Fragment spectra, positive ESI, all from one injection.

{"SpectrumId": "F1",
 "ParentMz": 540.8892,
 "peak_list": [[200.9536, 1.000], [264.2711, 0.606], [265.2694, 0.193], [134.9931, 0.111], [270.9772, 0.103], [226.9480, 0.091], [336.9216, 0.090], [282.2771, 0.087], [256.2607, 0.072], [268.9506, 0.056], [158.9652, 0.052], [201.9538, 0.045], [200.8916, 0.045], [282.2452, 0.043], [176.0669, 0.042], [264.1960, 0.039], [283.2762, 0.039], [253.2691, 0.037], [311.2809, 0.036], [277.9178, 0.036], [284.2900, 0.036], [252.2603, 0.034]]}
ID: Likely inorganic or metal-containing ion. A better scan would help confirm this. Retention time: 563 s.

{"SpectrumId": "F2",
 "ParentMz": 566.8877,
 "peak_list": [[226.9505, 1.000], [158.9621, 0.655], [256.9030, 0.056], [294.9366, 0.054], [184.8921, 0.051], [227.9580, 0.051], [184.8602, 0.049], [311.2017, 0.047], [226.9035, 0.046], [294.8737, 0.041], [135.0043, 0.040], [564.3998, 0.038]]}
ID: Likely inorganic or metal-containing ion. Retention time: 561 s.

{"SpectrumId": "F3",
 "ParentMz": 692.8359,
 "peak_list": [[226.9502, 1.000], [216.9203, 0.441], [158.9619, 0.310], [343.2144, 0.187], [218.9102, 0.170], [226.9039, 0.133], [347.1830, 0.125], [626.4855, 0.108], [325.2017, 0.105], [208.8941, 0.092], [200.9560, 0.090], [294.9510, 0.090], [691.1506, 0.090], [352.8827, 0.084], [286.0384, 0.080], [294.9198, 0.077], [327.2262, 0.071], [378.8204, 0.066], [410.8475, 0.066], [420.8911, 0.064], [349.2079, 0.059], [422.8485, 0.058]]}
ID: Likely inorganic or metal-containing ion. A better scan would help confirm this. Retention time: 552 s.

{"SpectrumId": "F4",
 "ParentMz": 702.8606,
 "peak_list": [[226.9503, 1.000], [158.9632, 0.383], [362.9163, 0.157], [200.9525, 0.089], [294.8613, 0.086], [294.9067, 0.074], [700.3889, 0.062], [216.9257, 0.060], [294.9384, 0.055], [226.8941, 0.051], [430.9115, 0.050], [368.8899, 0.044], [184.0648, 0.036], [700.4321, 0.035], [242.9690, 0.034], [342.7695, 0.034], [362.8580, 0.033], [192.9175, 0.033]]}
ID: Reads as salt cluster ion (C7H14O21P2Na9+). Retention time: 549 s.

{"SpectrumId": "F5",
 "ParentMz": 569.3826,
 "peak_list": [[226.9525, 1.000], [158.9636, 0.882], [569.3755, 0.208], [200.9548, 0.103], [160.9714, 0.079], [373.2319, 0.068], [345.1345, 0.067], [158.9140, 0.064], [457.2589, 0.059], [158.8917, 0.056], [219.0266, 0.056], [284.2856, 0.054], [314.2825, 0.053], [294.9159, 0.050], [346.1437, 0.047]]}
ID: Best ion formula, uncertain: C33H54NaO6+. Another ion of the same compound would help confirm this. Some main peaks are unassigned, so the spectrum may be mixed. Retention time: 566 s.

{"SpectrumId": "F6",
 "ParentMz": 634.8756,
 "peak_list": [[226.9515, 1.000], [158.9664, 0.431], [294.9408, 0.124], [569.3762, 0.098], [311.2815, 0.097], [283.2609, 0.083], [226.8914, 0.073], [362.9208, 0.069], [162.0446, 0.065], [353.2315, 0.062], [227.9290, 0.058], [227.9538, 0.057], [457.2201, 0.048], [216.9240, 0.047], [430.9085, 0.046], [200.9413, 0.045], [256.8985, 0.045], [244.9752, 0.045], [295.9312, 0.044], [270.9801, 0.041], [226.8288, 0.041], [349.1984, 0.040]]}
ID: Likely inorganic or metal-containing ion. Retention time: 565 s.

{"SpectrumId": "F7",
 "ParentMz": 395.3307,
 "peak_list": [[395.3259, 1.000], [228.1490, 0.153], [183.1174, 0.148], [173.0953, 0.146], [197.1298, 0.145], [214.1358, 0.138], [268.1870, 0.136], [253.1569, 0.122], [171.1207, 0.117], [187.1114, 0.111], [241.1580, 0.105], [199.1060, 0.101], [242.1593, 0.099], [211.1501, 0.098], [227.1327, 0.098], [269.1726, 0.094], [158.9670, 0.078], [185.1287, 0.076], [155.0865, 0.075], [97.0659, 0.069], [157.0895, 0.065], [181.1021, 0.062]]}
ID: Composition C28H43O+; not identified further. A better scan would help confirm this. Retention time: 546 s.

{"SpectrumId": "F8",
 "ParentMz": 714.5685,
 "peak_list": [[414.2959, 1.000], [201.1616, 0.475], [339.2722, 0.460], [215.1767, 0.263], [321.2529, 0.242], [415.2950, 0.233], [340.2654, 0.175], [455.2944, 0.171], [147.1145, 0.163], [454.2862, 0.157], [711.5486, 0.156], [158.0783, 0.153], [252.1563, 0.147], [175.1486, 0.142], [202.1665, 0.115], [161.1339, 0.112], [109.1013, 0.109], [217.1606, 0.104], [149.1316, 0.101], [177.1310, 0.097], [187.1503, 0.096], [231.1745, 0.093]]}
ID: Best ion formula, uncertain: C44H76NO6+. A better scan would help confirm this. Retention time: 543 s.
Annotated peaks: 340.2654 = C23H34NO+ | 231.1745 = C16H23O+ | 201.1616 = C15H21+ | 175.1486 = C13H19+ | 149.1316 = C11H17+ | 109.1013 = C8H13+

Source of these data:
Source given for the study: animalia
Acquired on: maXis
Preparation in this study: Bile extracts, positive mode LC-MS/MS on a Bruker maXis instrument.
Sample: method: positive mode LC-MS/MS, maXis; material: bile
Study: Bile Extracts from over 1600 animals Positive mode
Tags: Bile Acids, Animals, Bile Salts
